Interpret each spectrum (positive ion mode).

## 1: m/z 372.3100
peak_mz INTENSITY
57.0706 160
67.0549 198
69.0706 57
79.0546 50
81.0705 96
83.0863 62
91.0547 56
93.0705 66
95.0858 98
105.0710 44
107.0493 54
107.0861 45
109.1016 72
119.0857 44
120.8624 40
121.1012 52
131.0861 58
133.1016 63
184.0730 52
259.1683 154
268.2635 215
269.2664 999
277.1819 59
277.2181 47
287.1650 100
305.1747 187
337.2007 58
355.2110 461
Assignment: Best ion formula, uncertain: C21H42NO4+. A better scan would help confirm this. Observed at 353 s.

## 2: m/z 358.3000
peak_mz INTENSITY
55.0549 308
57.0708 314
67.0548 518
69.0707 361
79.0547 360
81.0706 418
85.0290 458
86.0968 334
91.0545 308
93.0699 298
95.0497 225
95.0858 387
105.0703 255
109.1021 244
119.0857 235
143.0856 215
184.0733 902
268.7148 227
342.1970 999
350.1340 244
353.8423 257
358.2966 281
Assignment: By mass alone: 119.0857 C9H11+, 109.1021 C8H13+, 105.0703 C8H9+, 95.0858 C7H11+, 93.0699 C7H9+, 91.0545 C7H7+, 86.0968 C5H12N+, 85.0290 C4H5O2+, 81.0706 C6H9+, 79.0547 C6H7+, 69.0707 C5H9+, 67.0548 C5H7+, 57.0708 C4H9+, 55.0549 C4H7+. Possible markers: 91.0545 (benzyl or tropylium). Formula: undetermined. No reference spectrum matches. Observed at 352 s.

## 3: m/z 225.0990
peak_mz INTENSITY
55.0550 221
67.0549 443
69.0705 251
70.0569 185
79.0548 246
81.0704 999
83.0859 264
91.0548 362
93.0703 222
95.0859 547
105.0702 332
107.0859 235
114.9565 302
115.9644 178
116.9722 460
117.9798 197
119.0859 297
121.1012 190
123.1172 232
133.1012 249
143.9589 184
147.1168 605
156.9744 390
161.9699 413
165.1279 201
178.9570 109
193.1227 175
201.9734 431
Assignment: By mass alone: 119.0859 C9H11+, 107.0859 C8H11+, 105.0702 C8H9+, 95.0859 C7H11+, 93.0703 C7H9+, 91.0548 C7H7+, 83.0859 C6H11+, 81.0704 C6H9+, 79.0548 C6H7+, 69.0705 C5H9+, 67.0549 C5H7+, 55.0550 C4H7+. Possible markers: 91.0548 (benzyl or tropylium). Formula: undetermined. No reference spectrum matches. Observed at 353 s.

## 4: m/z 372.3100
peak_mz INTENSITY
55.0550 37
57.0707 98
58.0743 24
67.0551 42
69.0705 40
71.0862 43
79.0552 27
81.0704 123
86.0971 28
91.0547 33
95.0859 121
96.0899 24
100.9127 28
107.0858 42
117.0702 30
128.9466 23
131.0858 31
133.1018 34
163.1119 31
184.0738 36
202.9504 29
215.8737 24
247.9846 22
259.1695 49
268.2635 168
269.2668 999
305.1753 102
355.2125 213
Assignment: Best ion formula, uncertain: C21H42NO4+. A better scan would help confirm this. Observed at 354 s.

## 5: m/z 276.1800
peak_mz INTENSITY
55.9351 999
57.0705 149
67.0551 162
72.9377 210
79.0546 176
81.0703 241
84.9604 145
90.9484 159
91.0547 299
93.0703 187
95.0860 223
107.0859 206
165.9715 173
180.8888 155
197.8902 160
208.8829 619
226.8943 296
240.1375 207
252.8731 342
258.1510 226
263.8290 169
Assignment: Best ion formula, uncertain: C13H26NO5+. A better scan would help confirm this. Observed at 352 s.

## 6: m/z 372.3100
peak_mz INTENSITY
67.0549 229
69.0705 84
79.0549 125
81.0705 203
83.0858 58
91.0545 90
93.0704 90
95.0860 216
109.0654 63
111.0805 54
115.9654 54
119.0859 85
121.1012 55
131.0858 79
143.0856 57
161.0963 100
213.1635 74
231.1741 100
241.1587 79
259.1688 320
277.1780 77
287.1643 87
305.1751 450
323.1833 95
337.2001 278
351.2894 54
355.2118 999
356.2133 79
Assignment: The ion is C21H42NO4+. A better scan would help confirm this. Some main peaks are unassigned, so the spectrum may be mixed. Observed at 352 s.

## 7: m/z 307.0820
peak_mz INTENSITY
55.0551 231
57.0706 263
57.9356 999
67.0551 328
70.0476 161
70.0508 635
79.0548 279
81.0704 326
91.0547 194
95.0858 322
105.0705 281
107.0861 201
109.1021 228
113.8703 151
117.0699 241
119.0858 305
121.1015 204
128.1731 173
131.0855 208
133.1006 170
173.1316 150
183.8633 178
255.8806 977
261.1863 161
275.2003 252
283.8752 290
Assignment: Best ion formula, uncertain: C16H11N4O3+. The call may need more than this one scan. Observed at 353 s.

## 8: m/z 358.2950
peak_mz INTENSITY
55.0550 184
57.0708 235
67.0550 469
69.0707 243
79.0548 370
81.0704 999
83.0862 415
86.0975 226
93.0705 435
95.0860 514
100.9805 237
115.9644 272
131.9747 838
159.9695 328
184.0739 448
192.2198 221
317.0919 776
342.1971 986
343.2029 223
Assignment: By mass alone: 95.0860 C7H11+, 93.0705 C7H9+, 86.0975 C5H12N+, 83.0862 C6H11+, 81.0704 C6H9+, 79.0548 C6H7+, 69.0707 C5H9+, 67.0550 C5H7+, 57.0708 C4H9+, 55.0550 C4H7+. Formula: undetermined. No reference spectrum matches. Observed at 353 s.

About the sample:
Species: Papio
Mass spectrometer: Q Exactive
Preparation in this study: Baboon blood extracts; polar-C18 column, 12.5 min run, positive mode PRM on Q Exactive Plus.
Material: blood
Method: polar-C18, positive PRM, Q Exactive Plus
Study: Massive UTEP BB Pos PRM 04192019
